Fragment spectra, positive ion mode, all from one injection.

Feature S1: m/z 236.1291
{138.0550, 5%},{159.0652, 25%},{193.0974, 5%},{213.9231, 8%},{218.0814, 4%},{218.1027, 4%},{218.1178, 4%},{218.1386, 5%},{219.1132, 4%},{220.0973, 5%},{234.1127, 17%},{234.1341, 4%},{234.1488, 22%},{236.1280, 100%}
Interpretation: Best ion formula, uncertain: C13H18NO3+. Eluted at 118 s.

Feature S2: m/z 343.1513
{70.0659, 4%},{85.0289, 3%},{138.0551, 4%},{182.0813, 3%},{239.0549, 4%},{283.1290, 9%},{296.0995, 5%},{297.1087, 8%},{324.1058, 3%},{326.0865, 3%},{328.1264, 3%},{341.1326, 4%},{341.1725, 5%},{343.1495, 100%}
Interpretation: Assigned ions: 297.1087 C13H17N2O6+, 283.1290 C13H19N2O5+, 239.0549 C11H11O6+, 138.0551 C7H8NO2+. Best ion formula, uncertain: C15H23N2O7+. Eluted at 125 s.

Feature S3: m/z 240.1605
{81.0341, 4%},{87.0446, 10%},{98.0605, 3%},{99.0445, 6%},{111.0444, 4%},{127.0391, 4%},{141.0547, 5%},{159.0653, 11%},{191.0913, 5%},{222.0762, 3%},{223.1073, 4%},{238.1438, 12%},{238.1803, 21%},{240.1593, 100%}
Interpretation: Best ion formula, uncertain: C13H22NO3+. The call may need more than this one scan. Eluted at 125 s.

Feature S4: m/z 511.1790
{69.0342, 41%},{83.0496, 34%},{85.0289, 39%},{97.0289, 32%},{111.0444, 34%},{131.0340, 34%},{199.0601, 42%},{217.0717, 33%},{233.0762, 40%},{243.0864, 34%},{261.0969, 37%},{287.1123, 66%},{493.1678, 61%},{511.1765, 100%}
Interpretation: Neutral losses: H2O to 493.1678. Small ions: 111.0444 C6H7O2+, 85.0289 C4H5O2+, 69.0342 C4H5O+. Eluted at 125 s.

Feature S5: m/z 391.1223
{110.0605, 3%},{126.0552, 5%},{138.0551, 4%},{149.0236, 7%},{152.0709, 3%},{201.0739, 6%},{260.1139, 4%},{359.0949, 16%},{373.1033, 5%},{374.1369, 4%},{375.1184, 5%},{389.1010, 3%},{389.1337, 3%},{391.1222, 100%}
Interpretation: Neutral losses: CH4O to 359.0949. Small ions: 110.0605 C6H8NO+. Eluted at 122 s.

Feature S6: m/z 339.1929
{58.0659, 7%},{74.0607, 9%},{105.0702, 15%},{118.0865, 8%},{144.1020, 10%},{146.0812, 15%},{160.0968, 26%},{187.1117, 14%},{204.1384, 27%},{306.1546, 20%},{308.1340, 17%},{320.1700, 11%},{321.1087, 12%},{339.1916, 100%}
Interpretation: Small ions: 146.0812 C6H12NO3+, 105.0702 C8H9+, 74.0607 C3H8NO+. Eluted at 119 s.

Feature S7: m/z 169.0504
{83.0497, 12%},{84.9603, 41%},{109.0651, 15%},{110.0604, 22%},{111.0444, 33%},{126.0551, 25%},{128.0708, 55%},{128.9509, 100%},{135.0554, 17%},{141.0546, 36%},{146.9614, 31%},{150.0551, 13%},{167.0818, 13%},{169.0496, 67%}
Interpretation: Fragments: 141.0546 C7H9O3+, 111.0444 C6H7O2+, 83.0497 C5H7O+. Ion C8H9O4+, likely [M+H]+ of C8H8O4; structure open. Eluted at 122 s.

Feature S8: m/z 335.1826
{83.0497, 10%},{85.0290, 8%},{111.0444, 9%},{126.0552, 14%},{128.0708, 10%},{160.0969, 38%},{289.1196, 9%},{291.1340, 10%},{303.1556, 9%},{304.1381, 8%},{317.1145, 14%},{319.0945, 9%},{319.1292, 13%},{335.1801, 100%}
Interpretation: Neutral losses: CH4O to 303.1556. Small ions: 85.0290 C4H5O2+, 83.0497 C5H7O+. Eluted at 124 s.

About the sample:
Listed for the study as a whole: Synechococcus, environmental samples
MS platform: Q Exactive HF-X
Preparation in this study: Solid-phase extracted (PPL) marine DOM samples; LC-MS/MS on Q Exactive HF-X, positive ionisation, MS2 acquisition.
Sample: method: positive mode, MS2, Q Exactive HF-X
Data set: DOM Interlab-LCMS 2021 - lab 18
Repository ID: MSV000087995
